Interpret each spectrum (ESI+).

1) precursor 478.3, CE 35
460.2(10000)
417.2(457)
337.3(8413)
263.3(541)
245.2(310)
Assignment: Best ion formula, uncertain: C23H45NO7P+. This scan alone may not settle the call. Retention 37.9 min.

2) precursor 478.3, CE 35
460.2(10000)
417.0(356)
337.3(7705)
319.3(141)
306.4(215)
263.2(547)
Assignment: Best ion formula, uncertain: C23H45NO7P+. This scan alone may not settle the call. Retention 37.9 min.

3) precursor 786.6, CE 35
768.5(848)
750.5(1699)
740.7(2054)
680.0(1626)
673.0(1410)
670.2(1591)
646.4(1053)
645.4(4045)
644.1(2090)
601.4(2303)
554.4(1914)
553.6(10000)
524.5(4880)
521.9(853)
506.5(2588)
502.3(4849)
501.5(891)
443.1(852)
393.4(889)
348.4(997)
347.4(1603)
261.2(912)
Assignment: Best ion formula, uncertain: C44H85NO8P+. Retention 38.4 min.

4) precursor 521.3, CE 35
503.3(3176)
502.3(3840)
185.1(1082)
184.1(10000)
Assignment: A weak lead: LPC 18:2, C26H50NO7P, [M+H]+. The selected precursor is its M+1 isotope peak. Retention 38.8 min.

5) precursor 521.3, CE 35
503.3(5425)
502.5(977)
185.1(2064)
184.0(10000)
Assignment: A weak lead: LPC 18:2, C26H50NO7P, [M+H]+. The selected precursor is its M+1 isotope peak. Retention 38.8 min.

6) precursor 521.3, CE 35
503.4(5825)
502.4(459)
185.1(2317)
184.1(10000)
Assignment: Best ion formula, uncertain: C26H51NO7P+. The selected precursor is its M+1 isotope peak. Retention 38.8 min.

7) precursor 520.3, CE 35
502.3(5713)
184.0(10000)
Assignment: Best ion formula, uncertain: C26H51NO7P+. This scan alone may not settle the call. Retention 38.9 min.

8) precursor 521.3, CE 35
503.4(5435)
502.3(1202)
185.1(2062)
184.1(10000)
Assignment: A weak lead: LPC 18:2, C26H50NO7P, [M+H]+. The selected precursor is its M+1 isotope peak. Retention 38.9 min.

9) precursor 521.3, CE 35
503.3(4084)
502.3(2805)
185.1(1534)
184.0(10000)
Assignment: Best ion formula, uncertain: C26H51NO7P+. The selected precursor is its M+1 isotope peak. Retention 38.9 min.

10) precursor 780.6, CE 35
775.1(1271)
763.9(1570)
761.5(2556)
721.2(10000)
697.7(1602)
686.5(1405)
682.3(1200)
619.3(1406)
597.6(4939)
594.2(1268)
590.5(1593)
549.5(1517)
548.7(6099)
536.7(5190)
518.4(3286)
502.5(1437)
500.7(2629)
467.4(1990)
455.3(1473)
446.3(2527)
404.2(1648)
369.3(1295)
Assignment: Best ion formula, uncertain: C42H80NNaO8P+. Another ion of the same compound would help confirm this. Retention 38.9 min.

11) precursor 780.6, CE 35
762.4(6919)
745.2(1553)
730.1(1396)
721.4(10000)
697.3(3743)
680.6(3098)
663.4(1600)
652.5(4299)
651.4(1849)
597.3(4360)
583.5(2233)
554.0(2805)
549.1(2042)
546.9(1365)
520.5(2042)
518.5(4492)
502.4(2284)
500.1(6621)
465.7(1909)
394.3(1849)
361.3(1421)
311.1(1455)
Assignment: Best ion formula, uncertain: C42H80NNaO8P+. Another ion of the same compound would help confirm this. Retention 39.0 min.

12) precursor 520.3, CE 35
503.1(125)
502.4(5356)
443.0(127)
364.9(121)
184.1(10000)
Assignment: Ion C26H51NO7P+, likely [M+H]+ of C26H50NO7P; structure open. Class: Glycerophospholipids. This scan alone may not settle the call. Retention 39.0 min.

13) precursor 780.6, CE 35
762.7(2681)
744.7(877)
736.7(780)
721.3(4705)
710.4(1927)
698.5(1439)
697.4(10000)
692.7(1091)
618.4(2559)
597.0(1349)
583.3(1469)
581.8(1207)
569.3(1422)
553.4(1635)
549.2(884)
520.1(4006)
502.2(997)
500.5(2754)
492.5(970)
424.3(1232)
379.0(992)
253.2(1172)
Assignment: Best ion formula, uncertain: C42H80NNaO8P+. Another ion of the same compound would help confirm this. Retention 39.0 min.

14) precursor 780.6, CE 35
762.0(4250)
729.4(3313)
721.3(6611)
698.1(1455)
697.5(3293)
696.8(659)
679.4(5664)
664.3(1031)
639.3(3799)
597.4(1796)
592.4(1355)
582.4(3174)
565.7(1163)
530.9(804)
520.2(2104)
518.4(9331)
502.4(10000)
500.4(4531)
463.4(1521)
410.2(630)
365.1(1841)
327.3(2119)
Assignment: Best ion formula, uncertain: C42H80NNaO8P+. Another ion of the same compound would help confirm this. Retention 39.1 min.

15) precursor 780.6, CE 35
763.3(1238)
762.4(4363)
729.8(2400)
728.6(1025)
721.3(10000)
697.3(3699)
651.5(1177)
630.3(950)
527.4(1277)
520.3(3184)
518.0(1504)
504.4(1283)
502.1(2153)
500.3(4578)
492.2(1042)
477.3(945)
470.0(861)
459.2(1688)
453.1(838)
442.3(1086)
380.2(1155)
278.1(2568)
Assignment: Best ion formula, uncertain: C42H80NNaO8P+. Another ion of the same compound would help confirm this. Retention 39.1 min.

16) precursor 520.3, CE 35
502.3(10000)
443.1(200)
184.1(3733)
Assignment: Best ion formula, uncertain: C26H51NO7P+. This scan alone may not settle the call. Retention 39.5 min.

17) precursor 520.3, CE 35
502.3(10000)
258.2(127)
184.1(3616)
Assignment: Best ion formula, uncertain: C26H51NO7P+. This scan alone may not settle the call. Retention 39.6 min.

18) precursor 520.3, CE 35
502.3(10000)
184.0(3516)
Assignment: Best ion formula, uncertain: C26H51NO7P+. This scan alone may not settle the call. Retention 39.6 min.

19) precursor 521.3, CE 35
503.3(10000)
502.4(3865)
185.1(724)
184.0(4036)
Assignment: Best ion formula, uncertain: C26H51NO7P+. The selected precursor is its M+1 isotope peak. Retention 39.7 min.

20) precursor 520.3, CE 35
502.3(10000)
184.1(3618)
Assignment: Best ion formula, uncertain: C26H51NO7P+. Retention 39.7 min.

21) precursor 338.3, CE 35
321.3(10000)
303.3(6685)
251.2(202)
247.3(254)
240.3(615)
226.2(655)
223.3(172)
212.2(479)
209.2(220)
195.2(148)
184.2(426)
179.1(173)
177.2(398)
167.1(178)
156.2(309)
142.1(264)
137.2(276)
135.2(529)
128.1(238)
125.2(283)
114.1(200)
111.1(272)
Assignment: Composition C22H44NO+; not identified further. This scan alone may not settle the call. Retention 39.8 min.

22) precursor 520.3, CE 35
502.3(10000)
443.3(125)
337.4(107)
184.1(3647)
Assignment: Best ion formula, uncertain: C26H51NO7P+. This scan alone may not settle the call. Retention 39.8 min.

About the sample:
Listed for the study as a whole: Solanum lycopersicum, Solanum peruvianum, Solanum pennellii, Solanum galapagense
MS platform: LTQ-FT (Thermo Fisher Scientific)
Run details: organism: Solanum habrochaites; tissue: fruit; cultivar: LA1777
Study: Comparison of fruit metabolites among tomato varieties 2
